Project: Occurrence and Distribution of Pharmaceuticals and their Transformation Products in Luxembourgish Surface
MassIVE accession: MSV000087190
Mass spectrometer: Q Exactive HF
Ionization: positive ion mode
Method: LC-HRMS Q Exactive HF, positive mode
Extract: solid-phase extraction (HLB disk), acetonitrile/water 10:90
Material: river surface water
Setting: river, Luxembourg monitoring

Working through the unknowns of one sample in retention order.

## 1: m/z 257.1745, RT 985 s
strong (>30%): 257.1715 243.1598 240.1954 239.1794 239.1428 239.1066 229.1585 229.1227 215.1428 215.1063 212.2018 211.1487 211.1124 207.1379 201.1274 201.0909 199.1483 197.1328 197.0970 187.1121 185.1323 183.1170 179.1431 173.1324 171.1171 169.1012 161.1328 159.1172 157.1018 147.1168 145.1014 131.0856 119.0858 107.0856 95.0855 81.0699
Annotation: A weak lead: FA 13:2;O2 methyl ester, C14H24O4, [M+H]+.
Annotated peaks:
243.1598 C13H23O4+ (loss of CH2)
207.1379 C13H19O2+ (loss of CH6O2)
187.1121 C13H15O+ (loss of CH10O3)
185.1323 C14H17+ (loss of H8O4)
179.1431 C12H19O+ (loss of C2H6O3)
173.1324 C13H17+ (loss of CH8O4)
171.1171 C13H15+ (loss of CH10O4)
169.1012 C13H13+ (loss of CH12O4)
161.1328 C12H17+ (loss of C2H8O4)
159.1172 C12H15+ (loss of C2H10O4)
157.1018 C12H13+
147.1168 C11H15+
145.1014 C11H13+
131.0856 C10H11+
119.0858 C9H11+
107.0856 C8H11+
95.0855 C7H11+
81.0699 C6H9+

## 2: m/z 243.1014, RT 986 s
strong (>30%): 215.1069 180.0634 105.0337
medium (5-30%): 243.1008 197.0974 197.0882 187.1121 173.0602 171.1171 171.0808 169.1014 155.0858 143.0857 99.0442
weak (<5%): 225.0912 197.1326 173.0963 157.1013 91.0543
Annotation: Tentative composition C15H15O3+.
Annotated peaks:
243.1008 C15H15O3+ precursor
215.1069 C14H15O2+ (loss of CO)
187.1121 C13H15O+ (loss of C2O2)
173.0602 C11H9O2+ (loss of C4H6O)
171.1171 C13H15+ (loss of C2O3)
171.0808 C12H11O+ (loss of C3H4O2)
169.1014 C13H13+ (loss of C2H2O3)
155.0858 C12H11+ (loss of C3H4O3)
143.0857 C11H11+
105.0337 C7H5O+
99.0442 C5H7O2+

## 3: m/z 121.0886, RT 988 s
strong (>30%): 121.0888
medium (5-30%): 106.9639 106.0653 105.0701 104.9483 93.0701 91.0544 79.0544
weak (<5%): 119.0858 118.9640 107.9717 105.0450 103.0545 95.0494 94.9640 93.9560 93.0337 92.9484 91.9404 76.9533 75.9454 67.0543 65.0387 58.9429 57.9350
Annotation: Fragments with one fitting formula: 106.0653 C7H8N+, 105.0701 C8H9+, 93.0701 C7H9+, 91.0544 C7H7+, 79.0544 C6H7+, 65.0387 C5H5+. Formula: undetermined. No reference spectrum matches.

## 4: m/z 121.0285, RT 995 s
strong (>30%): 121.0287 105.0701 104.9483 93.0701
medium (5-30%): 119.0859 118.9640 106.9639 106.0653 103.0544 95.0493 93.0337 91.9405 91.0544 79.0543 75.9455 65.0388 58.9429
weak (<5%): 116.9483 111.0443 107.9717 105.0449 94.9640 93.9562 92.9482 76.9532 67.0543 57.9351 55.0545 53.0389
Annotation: Ion formula C7H5O2+; adduct and structure open.

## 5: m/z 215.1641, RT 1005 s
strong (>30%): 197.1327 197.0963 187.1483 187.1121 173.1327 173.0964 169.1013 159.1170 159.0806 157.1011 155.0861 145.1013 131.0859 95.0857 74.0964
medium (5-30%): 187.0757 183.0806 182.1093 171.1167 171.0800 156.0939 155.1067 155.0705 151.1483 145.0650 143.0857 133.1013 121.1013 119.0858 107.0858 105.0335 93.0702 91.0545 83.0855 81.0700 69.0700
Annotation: Tentative composition C12H23O3+. The call may need more than this one scan.

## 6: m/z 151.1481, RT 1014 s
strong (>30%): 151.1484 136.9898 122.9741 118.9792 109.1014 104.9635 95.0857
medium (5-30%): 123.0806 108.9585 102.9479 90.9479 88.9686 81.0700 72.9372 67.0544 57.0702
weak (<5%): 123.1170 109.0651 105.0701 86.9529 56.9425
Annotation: Ion formula C11H19+; adduct and structure open. Another ion of the same compound would help confirm this. Much of the strong signal is not assigned to this ion.

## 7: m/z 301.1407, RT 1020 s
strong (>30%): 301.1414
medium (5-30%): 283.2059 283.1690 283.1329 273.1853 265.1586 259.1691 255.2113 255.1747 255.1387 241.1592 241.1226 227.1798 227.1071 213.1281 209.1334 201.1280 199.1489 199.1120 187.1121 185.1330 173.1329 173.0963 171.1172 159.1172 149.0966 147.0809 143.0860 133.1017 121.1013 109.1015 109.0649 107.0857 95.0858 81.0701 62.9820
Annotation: Ion C16H22NaO4+, likely [M+Na]+ of C16H22O4; structure open.
Annotated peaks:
301.1414 C16H22NaO4+ precursor
241.1226 C16H17O2+ (loss of H5NaO2)
227.1071 C15H15O2+ (loss of CH7NaO2)
213.1281 C15H17O+ (loss of CH5NaO3)
209.1334 C16H17+ (loss of H5NaO4)
201.1280 C14H17O+
199.1489 C15H19+
199.1120 C14H15O+
187.1121 C13H15O+
185.1330 C14H17+
173.1329 C13H17+
173.0963 C12H13O+
171.1172 C13H15+
159.1172 C12H15+
149.0966 C10H13O+
147.0809 C10H11O+
143.0860 C11H11+
133.1017 C10H13+
121.1013 C9H13+
109.1015 C8H13+
109.0649 C7H9O+
107.0857 C8H11+
95.0858 C7H11+
81.0701 C6H9+

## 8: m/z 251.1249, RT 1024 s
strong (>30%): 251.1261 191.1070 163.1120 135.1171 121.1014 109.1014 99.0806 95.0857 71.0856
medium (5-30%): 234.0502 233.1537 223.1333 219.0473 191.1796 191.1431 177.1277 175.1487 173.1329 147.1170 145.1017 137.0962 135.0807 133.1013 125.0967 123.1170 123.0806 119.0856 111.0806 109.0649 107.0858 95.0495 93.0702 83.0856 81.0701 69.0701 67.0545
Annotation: Tentative composition C12H20NaO4+. Another ion of the same compound would help confirm this.
Annotated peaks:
251.1261 C12H20NaO4+ precursor
191.1070 C12H15O2+ (loss of H5NaO2)
177.1277 C12H17O+ (loss of H3NaO3)
163.1120 C11H15O+ (loss of CH5NaO3)
147.1170 C11H15+
145.1017 C11H13+
137.0962 C9H13O+
135.1171 C10H15+
135.0807 C9H11O+
133.1013 C10H13+
125.0967 C8H13O+
123.1170 C9H15+
123.0806 C8H11O+
121.1014 C9H13+
119.0856 C9H11+
111.0806 C7H11O+
109.1014 C8H13+
109.0649 C7H9O+
107.0858 C8H11+
99.0806 C6H11O+
95.0857 C7H11+
95.0495 C6H7O+
93.0702 C7H9+
83.0856 C6H11+
81.0701 C6H9+
71.0856 C5H11+
69.0701 C5H9+
67.0545 C5H7+

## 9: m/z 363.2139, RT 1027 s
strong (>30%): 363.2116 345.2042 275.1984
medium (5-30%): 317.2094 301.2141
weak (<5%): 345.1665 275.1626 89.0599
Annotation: Precursor loses H2O to 345.2042, CH2O2 to 317.2094. Formula candidates: C19H32NaO5+ 0.56. The first would be C19H32O5 as [M+Na]+. If C19H32NaO5+: peaks explained: 345.2042 C19H30NaO4+, 317.2094 C18H30NaO3+, 301.2141 C18H30NaO2+, 275.1984 C16H28NaO2+. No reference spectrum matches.

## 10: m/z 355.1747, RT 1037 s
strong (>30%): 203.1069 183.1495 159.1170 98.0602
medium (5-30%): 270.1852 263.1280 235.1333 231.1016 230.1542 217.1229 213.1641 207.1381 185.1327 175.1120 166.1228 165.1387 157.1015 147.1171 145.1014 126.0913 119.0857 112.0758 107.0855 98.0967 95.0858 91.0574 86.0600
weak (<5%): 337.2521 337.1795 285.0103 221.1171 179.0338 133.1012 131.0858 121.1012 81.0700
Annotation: Precursor loses C6H12O6 to 175.1120. Fragments with one fitting formula: 166.1228 C10H16NO+, 165.1387 C10H17N2+, 159.1170 C12H15+, 157.1015 C12H13+, 147.1171 C11H15+, 145.1014 C11H13+, 119.0857 C9H11+, 112.0758 C6H10NO+, 107.0855 C8H11+, 98.0967 C6H12N+, 98.0602 C5H8NO+, 95.0858 C7H11+, 86.0600 C4H8NO+. Formula: undetermined. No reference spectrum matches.

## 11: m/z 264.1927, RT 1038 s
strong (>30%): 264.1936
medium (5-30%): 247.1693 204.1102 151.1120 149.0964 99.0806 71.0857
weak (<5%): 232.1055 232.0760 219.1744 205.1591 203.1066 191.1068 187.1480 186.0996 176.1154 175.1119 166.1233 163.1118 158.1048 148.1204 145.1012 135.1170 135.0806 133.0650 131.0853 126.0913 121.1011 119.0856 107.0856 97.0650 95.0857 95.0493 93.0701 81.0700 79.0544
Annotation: Formula candidates: C11H26N3O4+ 0.55. If C11H26N3O4+: fragments: 166.1233 C10H16NO+, 151.1120 C10H15O+, 149.0964 C10H13O+, 135.1170 C10H15+, 135.0806 C9H11O+, 133.0650 C9H9O+, 131.0853 C10H11+, 126.0913 C7H12NO+, 121.1011 C9H13+, 119.0856 C9H11+, 107.0856 C8H11+, 99.0806 C6H11O+, 97.0650 C6H9O+, 95.0857 C7H11+, 95.0493 C6H7O+, 93.0701 C7H9+, 81.0700 C6H9+, 79.0544 C6H7+, 71.0857 C5H11+. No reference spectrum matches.

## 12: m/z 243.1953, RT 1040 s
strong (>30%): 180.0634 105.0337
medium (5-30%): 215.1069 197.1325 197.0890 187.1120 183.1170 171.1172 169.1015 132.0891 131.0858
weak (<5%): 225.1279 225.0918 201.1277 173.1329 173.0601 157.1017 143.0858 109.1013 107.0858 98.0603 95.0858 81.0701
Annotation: Formula: undetermined. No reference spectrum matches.

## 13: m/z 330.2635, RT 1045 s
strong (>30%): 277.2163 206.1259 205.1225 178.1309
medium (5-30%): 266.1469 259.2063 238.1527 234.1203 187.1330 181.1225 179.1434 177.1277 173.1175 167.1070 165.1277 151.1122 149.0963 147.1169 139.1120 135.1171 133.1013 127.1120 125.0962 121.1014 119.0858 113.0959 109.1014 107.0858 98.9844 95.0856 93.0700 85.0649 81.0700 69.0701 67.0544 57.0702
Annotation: Ion C18H36NO4+, likely [M+NH4]+ of C18H32O4; structure open.
Annotated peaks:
277.2163 C18H29O2+ (loss of 2 H2O + NH3)
259.2063 C18H27O+ (loss of H9NO3)
187.1330 C10H19O3+
181.1225 C11H17O2+
179.1434 C12H19O+
177.1277 C12H17O+
173.1175 C9H17O3+
167.1070 C10H15O2+
165.1277 C11H17O+
151.1122 C10H15O+
149.0963 C10H13O+
147.1169 C11H15+
139.1120 C9H15O+
135.1171 C10H15+
133.1013 C10H13+
127.1120 C8H15O+
125.0962 C8H13O+
121.1014 C9H13+
119.0858 C9H11+
113.0959 C7H13O+
109.1014 C8H13+
107.0858 C8H11+
95.0856 C7H11+
93.0700 C7H9+
85.0649 C5H9O+
81.0700 C6H9+
69.0701 C5H9+
67.0544 C5H7+
57.0702 C4H9+

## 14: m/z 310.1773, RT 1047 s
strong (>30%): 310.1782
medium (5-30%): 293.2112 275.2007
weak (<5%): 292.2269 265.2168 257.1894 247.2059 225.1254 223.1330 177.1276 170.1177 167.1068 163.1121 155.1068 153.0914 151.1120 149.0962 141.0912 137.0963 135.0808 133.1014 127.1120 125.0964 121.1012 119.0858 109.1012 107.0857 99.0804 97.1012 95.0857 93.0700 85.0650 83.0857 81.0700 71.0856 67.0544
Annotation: Fragments with one fitting formula: 163.1121 C11H15O+, 155.1068 C9H15O2+, 151.1120 C10H15O+, 149.0962 C10H13O+, 141.0912 C8H13O2+, 137.0963 C9H13O+, 135.0808 C9H11O+, 133.1014 C10H13+, 125.0964 C8H13O+, 121.1012 C9H13+, 119.0858 C9H11+, 109.1012 C8H13+, 107.0857 C8H11+, 97.1012 C7H13+, 95.0857 C7H11+, 85.0650 C5H9O+, 81.0700 C6H9+, 67.0544 C5H7+. Formula: undetermined. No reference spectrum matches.

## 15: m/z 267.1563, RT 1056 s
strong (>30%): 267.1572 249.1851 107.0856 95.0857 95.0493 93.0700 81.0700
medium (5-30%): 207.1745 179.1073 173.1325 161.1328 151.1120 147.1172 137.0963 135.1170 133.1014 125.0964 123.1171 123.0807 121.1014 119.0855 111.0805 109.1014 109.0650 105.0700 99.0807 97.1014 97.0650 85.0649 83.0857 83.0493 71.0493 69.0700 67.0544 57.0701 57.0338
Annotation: Ion C13H24NaO4+, likely [M+Na]+ of C13H24O4; structure open.
Structure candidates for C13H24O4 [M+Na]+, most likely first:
Brassylic acid, O=C(O)CCCCCCCCCCCC(=O)O (0.13)
12-methoxy-12-oxododecanoic acid, COC(=O)CCCCCCCCCCC(=O)O (0.05)
other (0.82)
Annotated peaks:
267.1572 C13H24NaO4+ precursor
179.1073 C11H15O2+ (loss of C2H9NaO2)
173.1325 C13H17+ (loss of H7NaO4)
161.1328 C12H17+
151.1120 C10H15O+
147.1172 C11H15+
137.0963 C9H13O+
135.1170 C10H15+
133.1014 C10H13+
125.0964 C8H13O+
123.1171 C9H15+
123.0807 C8H11O+
121.1014 C9H13+
119.0855 C9H11+
111.0805 C7H11O+
109.1014 C8H13+
109.0650 C7H9O+
107.0856 C8H11+
105.0700 C8H9+
99.0807 C6H11O+
97.1014 C7H13+
97.0650 C6H9O+
95.0857 C7H11+
95.0493 C6H7O+
93.0700 C7H9+
85.0649 C5H9O+
83.0857 C6H11+
83.0493 C5H7O+
81.0700 C6H9+
71.0493 C4H7O+
69.0700 C5H9+
67.0544 C5H7+
57.0701 C4H9+
57.0338 C3H5O+

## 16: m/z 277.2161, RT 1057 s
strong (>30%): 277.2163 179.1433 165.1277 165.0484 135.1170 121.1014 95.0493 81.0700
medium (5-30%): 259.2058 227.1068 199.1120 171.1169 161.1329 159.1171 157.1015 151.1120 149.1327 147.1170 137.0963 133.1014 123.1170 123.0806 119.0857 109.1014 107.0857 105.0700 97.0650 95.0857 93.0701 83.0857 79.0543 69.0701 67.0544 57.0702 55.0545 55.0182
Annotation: Ion formula C18H29O2+; adduct and structure open.
Annotated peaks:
277.2163 C18H29O2+ precursor
259.2058 C18H27O+ (loss of H2O)
179.1433 C12H19O+ (loss of C6H10O)
165.1277 C11H17O+
161.1329 C12H17+
159.1171 C12H15+
151.1120 C10H15O+
149.1327 C11H17+
147.1170 C11H15+
137.0963 C9H13O+
135.1170 C10H15+
133.1014 C10H13+
123.1170 C9H15+
123.0806 C8H11O+
121.1014 C9H13+
119.0857 C9H11+
109.1014 C8H13+
107.0857 C8H11+
105.0700 C8H9+
97.0650 C6H9O+
95.0857 C7H11+
95.0493 C6H7O+
93.0701 C7H9+
83.0857 C6H11+
81.0700 C6H9+
79.0543 C6H7+
69.0701 C5H9+
67.0544 C5H7+
57.0702 C4H9+
55.0545 C4H7+
55.0182 C3H3O+
